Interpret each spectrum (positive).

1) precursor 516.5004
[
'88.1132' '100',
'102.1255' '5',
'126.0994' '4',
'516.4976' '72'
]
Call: Best ion formula, uncertain: C31H66NO4+. This scan alone may not settle the call. RT 273 s.

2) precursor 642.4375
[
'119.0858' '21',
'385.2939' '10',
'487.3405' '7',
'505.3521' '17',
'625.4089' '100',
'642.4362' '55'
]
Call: Formula candidates: C38H60NO7+ (score 0.71, explains 97%). The first would be C38H56O7 as [M+NH4]+. If C38H60NO7+: fragments: 625.4089 C38H57O7+, 505.3521 C30H49O6+, 487.3405 C30H47O5+, 385.2939 C22H41O5+, 119.0858 C9H11+. RT 274 s.

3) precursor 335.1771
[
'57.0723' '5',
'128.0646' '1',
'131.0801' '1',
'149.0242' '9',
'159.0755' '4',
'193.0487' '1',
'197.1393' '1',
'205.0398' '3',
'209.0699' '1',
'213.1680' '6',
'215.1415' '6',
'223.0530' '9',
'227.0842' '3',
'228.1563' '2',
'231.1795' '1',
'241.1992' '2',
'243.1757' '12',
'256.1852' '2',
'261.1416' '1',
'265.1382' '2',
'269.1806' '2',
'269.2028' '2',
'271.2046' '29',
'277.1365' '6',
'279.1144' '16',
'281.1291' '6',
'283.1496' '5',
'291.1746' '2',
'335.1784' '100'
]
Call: Best ion formula, uncertain: C19H28O3P+. May be an in-source fragment. RT 274 s.

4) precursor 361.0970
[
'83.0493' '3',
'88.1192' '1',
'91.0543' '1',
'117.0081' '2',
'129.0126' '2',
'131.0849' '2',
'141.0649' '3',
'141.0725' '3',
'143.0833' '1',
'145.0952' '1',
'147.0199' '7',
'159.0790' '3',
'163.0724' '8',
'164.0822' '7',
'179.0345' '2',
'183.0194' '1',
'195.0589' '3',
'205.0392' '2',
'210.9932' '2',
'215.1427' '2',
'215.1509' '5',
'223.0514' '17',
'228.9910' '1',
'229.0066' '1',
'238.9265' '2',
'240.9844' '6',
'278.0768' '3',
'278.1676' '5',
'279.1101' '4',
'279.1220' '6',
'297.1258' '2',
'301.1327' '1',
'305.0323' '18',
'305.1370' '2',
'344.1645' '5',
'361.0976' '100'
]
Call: Best ion formula, uncertain: C15H23O6P2+. May be an in-source fragment. RT 274 s.

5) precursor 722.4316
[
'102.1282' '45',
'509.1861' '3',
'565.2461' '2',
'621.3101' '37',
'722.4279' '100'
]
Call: Formula candidates: C35H64NO14+ (score 0.18, explains 89%). Fragments with one fitting formula: 102.1282 C6H16N+. RT 276 s.

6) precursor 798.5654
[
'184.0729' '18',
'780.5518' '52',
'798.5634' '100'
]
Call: Ion C44H81NO9P+, likely [M+H]+ of C44H80NO9P; structure open. RT 279 s.
Peaks: m/z 184.0729 C5H15NO4P+; m/z 780.5518 C44H79NO8P+ loss of H2O; m/z 798.5634 C44H81NO9P+ (precursor)

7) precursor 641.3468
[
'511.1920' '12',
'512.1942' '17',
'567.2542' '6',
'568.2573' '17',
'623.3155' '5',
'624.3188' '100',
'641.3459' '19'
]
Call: Neutral losses: NH3 to 624.3188. RT 281 s.

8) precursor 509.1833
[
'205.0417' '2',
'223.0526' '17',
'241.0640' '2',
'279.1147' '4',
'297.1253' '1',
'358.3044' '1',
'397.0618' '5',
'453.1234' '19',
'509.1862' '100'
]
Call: Likely metal adduct ion. RT 282 s.

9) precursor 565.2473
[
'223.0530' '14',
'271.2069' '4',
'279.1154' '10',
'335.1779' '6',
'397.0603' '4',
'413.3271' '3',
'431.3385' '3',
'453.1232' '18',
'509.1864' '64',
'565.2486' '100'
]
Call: Best ion formula, uncertain: C29H43O7P2+. RT 282 s.
Peaks: m/z 223.0530 C11H12O3P+; m/z 271.2069 C19H27O+; m/z 397.0603 C17H19O7P2+ loss of C12H24; m/z 453.1232 C21H27O7P2+ loss of C8H16; m/z 509.1864 C25H35O7P2+ loss of C4H8; m/z 565.2486 C29H43O7P2+ (precursor)

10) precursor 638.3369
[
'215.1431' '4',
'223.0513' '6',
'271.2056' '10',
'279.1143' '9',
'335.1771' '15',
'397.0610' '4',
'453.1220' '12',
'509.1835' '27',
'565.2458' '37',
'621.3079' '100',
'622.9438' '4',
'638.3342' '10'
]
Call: Best ion formula, uncertain: C33H54NO7P2+. RT 283 s.
Peaks: m/z 215.1431 C15H19O+; m/z 271.2056 C19H27O+; m/z 397.0610 C17H19O7P2+; m/z 453.1220 C21H27O7P2+ loss of C12H27N; m/z 509.1835 C25H35O7P2+ loss of C8H19N; m/z 565.2458 C29H43O7P2+ loss of C4H11N; m/z 621.3079 C33H51O7P2+ loss of NH3; m/z 638.3342 C33H54NO7P2+ (precursor)
Possible structures for C33H50O7P2 [M+NH4]+ (probability): CC(C)(C)c1ccc(OP2OCC3(CO2)COP(=O)(Oc2ccc(C(C)(C)C)cc2C(C)(C)C)OC3)c(C(C)(C)C)c1, p=39%; not listed, p=61%

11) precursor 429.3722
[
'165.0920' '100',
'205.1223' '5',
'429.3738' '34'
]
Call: Ion C29H49O2+, likely [M+H]+ of C29H48O2; structure open. Class: Prenol lipids. RT 284 s.
Peaks: m/z 165.0920 C10H13O2+; m/z 205.1223 C13H17O2+; m/z 429.3738 C29H49O2+ (precursor)
Possible structures for C29H48O2 [M+H]+ (probability): Cc1c(C)c2c(c(C)c1O)CCC(C)(C=CCC(C)CCCC(C)CCCC(C)C)O2, p=19%; Cc1c(C)c2c(c(C)c1O)CCC(C)(CCCC(C)CCCC(C)CCC1CC1C)O2, p=5%; C=C(C)C(CCC(C)CCCC(C)C)CCC1(C)CCc2c(C)c(O)c(C)c(C)c2O1, p=4%; CCCCCCCCCCCCCC=CCC1(C)CCc2c(C)c(O)c(C)c(C)c2O1, p=3%; not listed, p=69%

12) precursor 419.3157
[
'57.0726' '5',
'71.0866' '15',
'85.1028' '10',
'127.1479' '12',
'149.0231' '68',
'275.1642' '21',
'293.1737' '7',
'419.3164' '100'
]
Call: Likely Diisononyl phthalate, CC(C)CCCCCCOC(=O)c1ccccc1C(=O)OCCCCCCC(C)C or a close isomer (C26H42O4, [M+H]+). RT 290 s.
Peaks: m/z 71.0866 C5H11+; m/z 127.1479 C9H19+; m/z 149.0231 C8H5O3+; m/z 275.1642 C17H23O3+ loss of C9H20O; m/z 293.1737 C17H25O4+ loss of C9H18; m/z 419.3164 C26H43O4+ (precursor)
Possible structures for C26H42O4 [M+H]+ (probability): Diisononyl phthalate, CC(C)CCCCCCOC(=O)c1ccccc1C(=O)OCCCCCCC(C)C, p=76%; Bis(3,5,5-trimethylhexyl) phthalate, CC(CCOC(=O)c1ccccc1C(=O)OCCC(C)CC(C)(C)C)CC(C)(C)C, p=8%; not listed, p=16%

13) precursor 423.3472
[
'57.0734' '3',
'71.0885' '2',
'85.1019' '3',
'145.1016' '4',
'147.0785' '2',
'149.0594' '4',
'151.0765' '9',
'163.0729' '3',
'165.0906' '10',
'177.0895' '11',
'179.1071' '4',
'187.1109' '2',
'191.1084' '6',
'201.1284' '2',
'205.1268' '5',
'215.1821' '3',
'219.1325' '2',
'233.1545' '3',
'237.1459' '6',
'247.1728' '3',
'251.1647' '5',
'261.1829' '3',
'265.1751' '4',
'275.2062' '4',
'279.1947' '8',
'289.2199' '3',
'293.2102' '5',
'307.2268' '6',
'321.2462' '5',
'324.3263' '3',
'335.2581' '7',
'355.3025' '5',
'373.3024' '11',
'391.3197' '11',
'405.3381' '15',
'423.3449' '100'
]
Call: Best ion formula, uncertain: C26H47O4+. RT 295 s.
Peaks: m/z 85.1019 C6H13+; m/z 145.1016 C11H13+; m/z 149.0594 C9H9O2+; m/z 151.0765 C9H11O2+; m/z 165.0906 C10H13O2+; m/z 179.1071 C11H15O2+; m/z 187.1109 C13H15O+; m/z 191.1084 C12H15O2+; m/z 201.1284 C14H17O+; m/z 251.1647 C15H23O3+ loss of C11H24O; m/z 279.1947 C17H27O3+ loss of C9H20O; m/z 293.2102 C18H29O3+ loss of C8H18O; m/z 307.2268 C19H31O3+ loss of C7H16O; m/z 335.2581 C21H35O3+ loss of C5H12O; m/z 355.3025 C25H39O+ loss of CH8O3; m/z 391.3197 C25H43O3+ loss of CH4O; m/z 405.3381 C26H45O3+ loss of H2O; m/z 423.3449 C26H47O4+ (precursor)

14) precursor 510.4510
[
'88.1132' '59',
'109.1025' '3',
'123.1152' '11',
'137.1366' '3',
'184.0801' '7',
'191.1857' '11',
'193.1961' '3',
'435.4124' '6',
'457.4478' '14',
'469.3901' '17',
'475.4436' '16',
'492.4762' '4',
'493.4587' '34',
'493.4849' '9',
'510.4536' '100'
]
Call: Fragments with one fitting formula: 109.1025 C8H13+, 88.1132 C5H14N+. RT 295 s.

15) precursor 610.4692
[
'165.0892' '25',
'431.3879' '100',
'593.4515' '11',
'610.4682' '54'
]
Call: Ion C35H64NO7+, likely [M+NH4]+ of C35H60O7; structure open. This scan alone may not settle the call. RT 296 s.
Peaks: m/z 431.3879 C29H51O2+ loss of C6H13NO5; m/z 610.4682 C35H64NO7+ (precursor)
Possible structures for C35H60O7 [M+NH4]+ (probability): Cc1c(C)c2c(c(C)c1OC1OC(CO)C(O)C(O)C1O)CCC(C)(CCCC(C)CCCC(C)CCCC(C)C)O2, p=33%; Cc1c(C)c2c(c(C)c1OC1OC(C(O)CO)C(O)C1O)CCC(C)(CCCC(C)CCCC(C)CCCC(C)C)O2, p=3%; not listed, p=64%

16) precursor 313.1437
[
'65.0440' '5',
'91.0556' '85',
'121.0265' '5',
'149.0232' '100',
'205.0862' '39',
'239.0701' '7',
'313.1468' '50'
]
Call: Likely Benzyl butyl phthalate, CCCCOC(=O)c1ccccc1C(=O)OCc1ccccc1 or a close isomer (C19H20O4, [M+H]+). Class: Benzene and substituted derivatives. RT 297 s.
Peaks: m/z 91.0556 C7H7+; m/z 149.0232 C8H5O3+ loss of C11H16O; m/z 205.0862 C12H13O3+ loss of C7H8O; m/z 239.0701 C15H11O3+ loss of C4H10O; m/z 313.1468 C19H21O4+ (precursor)
Possible structures for C19H20O4 [M+H]+ (probability): Benzyl butyl phthalate, CCCCOC(=O)c1ccccc1C(=O)OCc1ccccc1, p=45%; not listed, p=55%

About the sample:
Run type: pooled QC
Method: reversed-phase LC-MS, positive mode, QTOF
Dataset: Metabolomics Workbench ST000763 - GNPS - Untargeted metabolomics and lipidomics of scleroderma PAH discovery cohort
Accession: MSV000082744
